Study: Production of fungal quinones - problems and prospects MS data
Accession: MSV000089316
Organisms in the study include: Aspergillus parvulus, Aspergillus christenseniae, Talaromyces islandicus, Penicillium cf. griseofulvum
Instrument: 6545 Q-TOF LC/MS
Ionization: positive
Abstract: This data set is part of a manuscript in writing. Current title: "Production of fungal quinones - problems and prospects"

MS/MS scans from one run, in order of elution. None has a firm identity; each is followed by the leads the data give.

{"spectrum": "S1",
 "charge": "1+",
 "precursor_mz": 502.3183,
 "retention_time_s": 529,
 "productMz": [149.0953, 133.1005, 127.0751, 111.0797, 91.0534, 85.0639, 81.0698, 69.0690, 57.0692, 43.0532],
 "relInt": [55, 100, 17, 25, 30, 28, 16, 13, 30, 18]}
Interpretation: [M+NH4]+ of C29H40O6; best candidate, uncertain: CCCc1ccc(C2OC(C(O)CO)C3OC(c4ccc(CCC)cc4)OC(CCC)C3O2)cc1.
Fragment ions: 43.0532 C3H7+; 57.0692 C4H9+; 69.0690 C5H9+; 81.0698 C6H9+; 85.0639 C5H9O+; 91.0534 C7H7+; 111.0797 C7H11O+; 127.0751 C7H11O2+; 133.1005 C10H13+; 149.0953 C10H13O+
Possible structures for C29H40O6 [M+NH4]+ (probability): CCCc1ccc(C2OC(C(O)CO)C3OC(c4ccc(CCC)cc4)OC(CCC)C3O2)cc1, p=0.69; none of these, p=0.31

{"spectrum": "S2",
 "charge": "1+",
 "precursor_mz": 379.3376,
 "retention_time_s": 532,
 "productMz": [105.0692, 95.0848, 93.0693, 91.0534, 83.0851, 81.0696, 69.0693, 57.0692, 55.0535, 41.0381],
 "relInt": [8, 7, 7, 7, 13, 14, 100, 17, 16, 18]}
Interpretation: The ion is C28H43+. Class: Steroids and steroid derivatives. This scan alone may not settle the call.
Fragment ions: 41.0381 C3H5+; 55.0535 C4H7+; 57.0692 C4H9+; 69.0693 C5H9+; 81.0696 C6H9+; 83.0851 C6H11+; 91.0534 C7H7+; 93.0693 C7H9+; 95.0848 C7H11+; 105.0692 C8H9+
Possible structures (probability): Ergosterol, CC(C)C(C)C=CC(C)C1CCC2C3=CC=C4CC(O)CCC4(C)C3CCC21C as [M+H-H2O]+, p=0.23; CC(C)C(C)C=CC(C)C1CCC2C3C(O)C=C4CC(O)CCC4(C)C3CCC12C as [M+H-2H2O]+, p=0.07; CC1=C(C=CC2=CCCC3(C)C2CCC3C(C)C=CC(C)C(C)C)CC(O)CC1 as [M+H-H2O]+, p=0.04; ergosta-7,22-diene-3beta,6beta-diol, CC(C)C(C)C=CC(C)C1CCC2C3=CC(O)C4CC(O)CCC4(C)C3CCC21C as [M+H-2H2O]+, p=0.03; none of these, p=0.63

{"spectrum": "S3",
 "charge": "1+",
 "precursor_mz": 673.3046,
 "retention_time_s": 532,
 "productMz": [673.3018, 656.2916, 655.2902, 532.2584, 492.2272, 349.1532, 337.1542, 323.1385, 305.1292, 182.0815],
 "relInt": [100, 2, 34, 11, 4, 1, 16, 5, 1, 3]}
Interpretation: Mass differences fit H2O to 655.2902. Formula candidates: C38H42N4NaO6+, score 0.13. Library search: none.

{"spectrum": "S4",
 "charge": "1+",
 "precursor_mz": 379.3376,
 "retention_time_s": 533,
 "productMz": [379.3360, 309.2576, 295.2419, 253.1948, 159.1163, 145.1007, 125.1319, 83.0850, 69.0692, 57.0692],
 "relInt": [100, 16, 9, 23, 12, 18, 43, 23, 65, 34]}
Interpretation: [M+H-H2O]+ of C28H44O, probably Ergosterol, CC(C)C(C)C=CC(C)C1CCC2C3=CC=C4CC(O)CCC4(C)C3CCC21C. Class: Steroids and steroid derivatives.
Fragment ions: 57.0692 C4H9+; 69.0692 C5H9+; 83.0850 C6H11+; 125.1319 C9H17+ from *C(C)C=CC(C)C(C)C; 145.1007 C11H13+; 159.1163 C12H15+; 253.1948 C19H25+; 295.2419 C22H31+ (loss of C6H12); 309.2576 C23H33+ (loss of C5H10); 379.3360 precursor
Possible structures for C28H44O [M+H-H2O]+ (probability): Ergosterol, CC(C)C(C)C=CC(C)C1CCC2C3=CC=C4CC(O)CCC4(C)C3CCC21C, p=0.71; none of these, p=0.29

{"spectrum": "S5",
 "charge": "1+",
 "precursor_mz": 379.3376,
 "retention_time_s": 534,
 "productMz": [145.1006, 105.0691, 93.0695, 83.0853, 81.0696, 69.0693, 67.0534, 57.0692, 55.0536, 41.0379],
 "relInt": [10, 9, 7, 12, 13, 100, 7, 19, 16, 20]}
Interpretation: The ion is C28H43+. Class: Steroids and steroid derivatives. This scan alone may not settle the call.
Fragment ions: 41.0379 C3H5+; 55.0536 C4H7+; 57.0692 C4H9+; 67.0534 C5H7+; 69.0693 C5H9+; 81.0696 C6H9+; 83.0853 C6H11+; 93.0695 C7H9+; 105.0691 C8H9+; 145.1006 C11H13+
Possible structures (probability): Ergosterol, CC(C)C(C)C=CC(C)C1CCC2C3=CC=C4CC(O)CCC4(C)C3CCC21C as [M+H-H2O]+, p=0.23; CC(C)C(C)C=CC(C)C1CCC2C3C(O)C=C4CC(O)CCC4(C)C3CCC12C as [M+H-2H2O]+, p=0.07; CC1=C(C=CC2=CCCC3(C)C2CCC3C(C)C=CC(C)C(C)C)CC(O)CC1 as [M+H-H2O]+, p=0.04; ergosta-7,22-diene-3beta,6beta-diol, CC(C)C(C)C=CC(C)C1CCC2C3=CC(O)C4CC(O)CCC4(C)C3CCC21C as [M+H-2H2O]+, p=0.03; none of these, p=0.63

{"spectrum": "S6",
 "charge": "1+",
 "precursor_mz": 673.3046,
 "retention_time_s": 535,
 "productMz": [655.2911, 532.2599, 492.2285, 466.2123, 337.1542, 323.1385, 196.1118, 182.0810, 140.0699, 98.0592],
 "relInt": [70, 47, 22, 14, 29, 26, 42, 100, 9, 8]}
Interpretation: Mass differences fit H2O to 655.2911. Formula candidates: C27H49N2O17+, score 0.26. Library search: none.

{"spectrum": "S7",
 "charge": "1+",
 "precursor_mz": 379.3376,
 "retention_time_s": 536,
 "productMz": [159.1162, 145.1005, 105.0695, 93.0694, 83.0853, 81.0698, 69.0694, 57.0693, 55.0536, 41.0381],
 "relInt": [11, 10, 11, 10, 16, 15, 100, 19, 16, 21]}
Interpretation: The ion is C28H43+. Class: Steroids and steroid derivatives. This scan alone may not settle the call.
Fragment ions: 41.0381 C3H5+; 55.0536 C4H7+; 57.0693 C4H9+; 69.0694 C5H9+; 81.0698 C6H9+; 83.0853 C6H11+; 93.0694 C7H9+; 105.0695 C8H9+; 145.1005 C11H13+; 159.1162 C12H15+
Possible structures (probability): Ergosterol, CC(C)C(C)C=CC(C)C1CCC2C3=CC=C4CC(O)CCC4(C)C3CCC21C as [M+H-H2O]+, p=0.23; CC(C)C(C)C=CC(C)C1CCC2C3C(O)C=C4CC(O)CCC4(C)C3CCC12C as [M+H-2H2O]+, p=0.07; CC1=C(C=CC2=CCCC3(C)C2CCC3C(C)C=CC(C)C(C)C)CC(O)CC1 as [M+H-H2O]+, p=0.04; ergosta-7,22-diene-3beta,6beta-diol, CC(C)C(C)C=CC(C)C1CCC2C3=CC(O)C4CC(O)CCC4(C)C3CCC21C as [M+H-2H2O]+, p=0.03; none of these, p=0.63

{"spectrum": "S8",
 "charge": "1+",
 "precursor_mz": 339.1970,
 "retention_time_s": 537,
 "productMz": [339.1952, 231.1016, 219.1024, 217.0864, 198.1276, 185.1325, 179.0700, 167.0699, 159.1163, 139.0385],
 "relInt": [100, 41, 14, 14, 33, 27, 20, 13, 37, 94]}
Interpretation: The ion is C22H27O3+. This scan alone may not settle the call.
Fragment ions: 139.0385 C7H7O3+; 159.1163 C12H15+; 167.0699 C9H11O3+; 179.0700 C10H11O3+; 185.1325 C14H17+; 217.0864 C13H13O3+; 219.1024 C13H15O3+; 231.1016 C14H15O3+; 339.1952 precursor
